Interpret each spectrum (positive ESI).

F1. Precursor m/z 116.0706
intense [> 25 %] | 70.065 [C4H8N+ pyrrolinium (proline/pyrrolidine immonium)],72.044 [C3H6NO+ loss of C2H4O],74.096,116.071 [precursor]
moderate [5–25 %] | 58.065 [C3H8N+ loss of C2H2O2],60.045 [C2H6NO+ loss of C3H4O],72.056,72.081 [C4H10N+ loss of CO2],93.013,98.071,108.011
Result: Likely Proline, O=C(O)C1CCCN1 (C5H9NO2, [M+H]+). Likely class: Carboxylic acids and derivatives. Confidence 0.74. The spectrum may be mixed. RT 4.7 min. CE 57.
Possible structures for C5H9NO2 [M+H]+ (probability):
Proline, O=C(O)C1CCCN1, p=0.74
other, p=0.26

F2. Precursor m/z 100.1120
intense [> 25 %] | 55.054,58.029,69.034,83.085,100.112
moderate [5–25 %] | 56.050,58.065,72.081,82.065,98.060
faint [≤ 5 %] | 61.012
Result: Composition C6H14N+; not identified further. This scan alone may not settle the call. The spectrum may be mixed. RT 4.7 min. CE 57.

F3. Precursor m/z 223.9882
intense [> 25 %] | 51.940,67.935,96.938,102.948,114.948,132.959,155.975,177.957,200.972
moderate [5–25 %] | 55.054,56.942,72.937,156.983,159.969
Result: Reads as inorganic or metal-containing ion. Confidence 0.80. RT 4.8 min. CE 57.

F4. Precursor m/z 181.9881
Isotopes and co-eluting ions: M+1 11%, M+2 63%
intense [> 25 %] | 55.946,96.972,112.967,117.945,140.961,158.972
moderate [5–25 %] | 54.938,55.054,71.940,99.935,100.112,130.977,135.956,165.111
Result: Reads as inorganic or metal-containing ion. Confidence 0.80. RT 4.7 min. CE 57.

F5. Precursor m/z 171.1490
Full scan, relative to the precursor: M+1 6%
intense [> 25 %] | 55.054 [C4H7+ loss of C5H12N2O],72.044 [C3H6NO+ loss of C6H13N],88.908,89.071 [C3H9N2O+ loss of C6H10],171.149 [precursor]
moderate [5–25 %] | 72.937,83.085 [C6H11+ loss of C3H8N2O],129.934,147.945
Result: Likely 3-Cyclohexyl-1,1-dimethylurea, CN(C)C(=O)NC1CCCCC1 (C9H18N2O, [M+H]+). Confidence 0.71. RT 4.7 min. CE 57.
Possible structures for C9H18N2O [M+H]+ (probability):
3-Cyclohexyl-1,1-dimethylurea, CN(C)C(=O)NC1CCCCC1, p=0.71
other, p=0.29

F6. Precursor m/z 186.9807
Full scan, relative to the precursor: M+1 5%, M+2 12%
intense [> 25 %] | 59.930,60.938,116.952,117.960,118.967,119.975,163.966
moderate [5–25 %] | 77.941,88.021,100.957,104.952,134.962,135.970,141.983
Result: Reads as inorganic or metal-containing ion. Confidence 0.80. RT 4.8 min. CE 57.

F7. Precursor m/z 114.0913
intense [> 25 %] | 72.937,114.091 [precursor]
moderate [5–25 %] | 55.055 [C4H7+ loss of C2H5NO],68.050 [C4H6N+ loss of C2H6O],69.070 [C5H9+ loss of CH3NO],79.054 [C6H7+ loss of H2O + NH3],90.948,96.081 [C6H10N+ loss of H2O],97.101
faint [≤ 5 %] | 56.050 [C3H6N+ loss of C3H6O],97.065 [C6H9O+ loss of NH3]
Result: Composition C6H12NO+; not identified further. Confidence 1.00. The spectrum may be mixed. RT 4.7 min. CE 57.

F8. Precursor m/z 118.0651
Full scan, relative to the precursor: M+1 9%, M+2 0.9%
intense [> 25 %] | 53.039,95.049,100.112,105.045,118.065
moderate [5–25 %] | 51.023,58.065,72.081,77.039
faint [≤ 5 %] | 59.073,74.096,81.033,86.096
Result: Composition C8H8N+; not identified further. RT 4.7 min. CE 57.

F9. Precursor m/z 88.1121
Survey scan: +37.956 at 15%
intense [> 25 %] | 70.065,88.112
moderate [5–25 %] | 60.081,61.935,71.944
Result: Composition C5H14N+; not identified further. This scan alone may not settle the call. RT 4.8 min. CE 57.

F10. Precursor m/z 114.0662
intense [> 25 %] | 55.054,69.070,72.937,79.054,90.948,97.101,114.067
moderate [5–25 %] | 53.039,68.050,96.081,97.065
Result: Tentative composition C4H8N3O+. The spectrum may be mixed. RT 4.7 min. CE 57.

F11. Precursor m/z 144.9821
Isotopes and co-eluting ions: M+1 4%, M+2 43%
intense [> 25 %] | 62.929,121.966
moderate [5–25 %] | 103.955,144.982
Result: Reads as inorganic or metal-containing ion. Confidence 0.80. RT 4.7 min. CE 57.

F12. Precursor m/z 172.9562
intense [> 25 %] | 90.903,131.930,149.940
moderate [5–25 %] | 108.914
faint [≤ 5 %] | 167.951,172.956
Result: Reads as inorganic or metal-containing ion. Confidence 0.80. RT 4.8 min. CE 57.

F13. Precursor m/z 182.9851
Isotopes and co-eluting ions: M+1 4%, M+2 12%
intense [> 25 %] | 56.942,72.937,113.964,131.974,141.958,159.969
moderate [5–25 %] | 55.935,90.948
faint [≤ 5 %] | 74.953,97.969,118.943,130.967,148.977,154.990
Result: Reads as inorganic or metal-containing ion. Confidence 0.80. RT 4.7 min. CE 57.

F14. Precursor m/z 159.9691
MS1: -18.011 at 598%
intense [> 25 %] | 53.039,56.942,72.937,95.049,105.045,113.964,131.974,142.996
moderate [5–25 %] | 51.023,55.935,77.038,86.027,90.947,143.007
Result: Probably not a sample metabolite as such: iron adduct ion, FeC3H6NO3+. Confidence 0.97. RT 4.8 min. CE 57.

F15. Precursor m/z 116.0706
intense [> 25 %] | 70.065 [C4H8N+ pyrrolinium (proline/pyrrolidine immonium)],72.045 [C3H6NO+ loss of C2H4O],74.096,98.071,116.070 [precursor]
moderate [5–25 %] | 58.065 [C3H8N+ loss of C2H2O2],60.044 [C2H6NO+ loss of C3H4O],60.056,72.056,88.075 [C4H10NO+ loss of CO],96.893
Result: Likely Proline, O=C(O)C1CCCN1 (C5H9NO2, [M+H]+). Likely class: Carboxylic acids and derivatives. Confidence 0.74. The spectrum may be mixed. RT 4.8 min. CE 57.
Possible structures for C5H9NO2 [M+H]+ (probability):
Proline, O=C(O)C1CCCN1, p=0.74
other, p=0.26

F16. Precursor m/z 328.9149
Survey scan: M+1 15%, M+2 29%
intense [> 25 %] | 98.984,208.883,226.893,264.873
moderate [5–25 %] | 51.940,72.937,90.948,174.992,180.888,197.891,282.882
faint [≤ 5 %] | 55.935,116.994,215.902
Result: Reads as inorganic or metal-containing ion. Confidence 0.80. RT 4.8 min. CE 57.

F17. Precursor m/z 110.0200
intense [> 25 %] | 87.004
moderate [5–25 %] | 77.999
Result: Probably not a sample metabolite as such: magnesium adduct ion, MgC2H4N3O+. This scan alone may not settle the call. Confidence 0.90. RT 4.7 min. CE 57.

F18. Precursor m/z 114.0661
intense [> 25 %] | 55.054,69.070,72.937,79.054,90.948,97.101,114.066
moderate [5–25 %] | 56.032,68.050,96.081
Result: Tentative composition C4H8N3O+. The spectrum may be mixed. RT 4.8 min. CE 57.

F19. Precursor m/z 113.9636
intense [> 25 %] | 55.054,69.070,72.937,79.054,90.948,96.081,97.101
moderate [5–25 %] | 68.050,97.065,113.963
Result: Probably not a sample metabolite as such: iron adduct ion, FeC2H4NO+. This scan alone may not settle the call. Confidence 0.95. The spectrum may be mixed. RT 4.8 min. CE 57.

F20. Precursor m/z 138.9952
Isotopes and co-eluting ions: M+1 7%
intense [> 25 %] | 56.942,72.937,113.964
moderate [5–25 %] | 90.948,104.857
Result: Reads as inorganic or metal-containing ion. Confidence 0.80. RT 4.8 min. CE 57.

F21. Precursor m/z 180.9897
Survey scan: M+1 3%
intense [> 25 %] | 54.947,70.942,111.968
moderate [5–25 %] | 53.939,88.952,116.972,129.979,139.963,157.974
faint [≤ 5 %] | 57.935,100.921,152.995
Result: Reads as inorganic or metal-containing ion. Confidence 0.80. RT 4.7 min. CE 57.

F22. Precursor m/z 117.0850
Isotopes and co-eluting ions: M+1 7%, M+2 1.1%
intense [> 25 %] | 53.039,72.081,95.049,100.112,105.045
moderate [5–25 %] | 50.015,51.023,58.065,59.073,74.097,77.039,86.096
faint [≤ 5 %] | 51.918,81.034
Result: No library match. Formula: undetermined. RT 4.8 min. CE 57.

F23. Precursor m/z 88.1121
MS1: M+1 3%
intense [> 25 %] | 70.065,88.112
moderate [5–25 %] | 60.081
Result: Ion C5H14N+, likely [M+H]+ of C5H13N; structure open. RT 4.7 min. CE 57.

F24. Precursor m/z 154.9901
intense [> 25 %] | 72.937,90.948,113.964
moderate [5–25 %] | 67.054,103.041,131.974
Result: Reads as inorganic or metal-containing ion. Confidence 0.80. RT 4.8 min. CE 57.

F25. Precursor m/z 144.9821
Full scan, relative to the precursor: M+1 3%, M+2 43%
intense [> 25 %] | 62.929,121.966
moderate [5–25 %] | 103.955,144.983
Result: Reads as inorganic or metal-containing ion. Confidence 0.80. RT 4.8 min. CE 57.

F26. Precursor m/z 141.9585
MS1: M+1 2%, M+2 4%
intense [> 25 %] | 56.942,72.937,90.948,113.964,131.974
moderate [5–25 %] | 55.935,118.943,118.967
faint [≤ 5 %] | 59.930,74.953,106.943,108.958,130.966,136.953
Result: Reads as inorganic or metal-containing ion. Confidence 0.80. RT 4.8 min. CE 57.

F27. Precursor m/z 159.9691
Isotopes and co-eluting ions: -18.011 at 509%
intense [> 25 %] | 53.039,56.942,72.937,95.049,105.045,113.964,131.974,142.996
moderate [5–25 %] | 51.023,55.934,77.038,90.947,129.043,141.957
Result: Probably not a sample metabolite as such: iron adduct ion, FeC3H6NO3+. Confidence 0.97. RT 4.7 min. CE 57.

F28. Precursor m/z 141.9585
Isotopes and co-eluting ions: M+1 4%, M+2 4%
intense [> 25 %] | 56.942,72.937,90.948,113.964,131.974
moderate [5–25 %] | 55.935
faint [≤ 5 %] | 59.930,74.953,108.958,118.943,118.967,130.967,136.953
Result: Reads as inorganic or metal-containing ion. Confidence 0.80. RT 4.7 min. CE 57.

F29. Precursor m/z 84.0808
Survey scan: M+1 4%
intense [> 25 %] | 56.050 [C3H6N+ loss of C2H4],77.070,84.081 [precursor]
Result: Composition C5H10N+; not identified further. This scan alone may not settle the call. Confidence 0.97. RT 4.7 min. CE 57.

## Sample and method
MS platform: Thermo Q Exactive HF hybrid Orbitrap
Run type: blank
Project: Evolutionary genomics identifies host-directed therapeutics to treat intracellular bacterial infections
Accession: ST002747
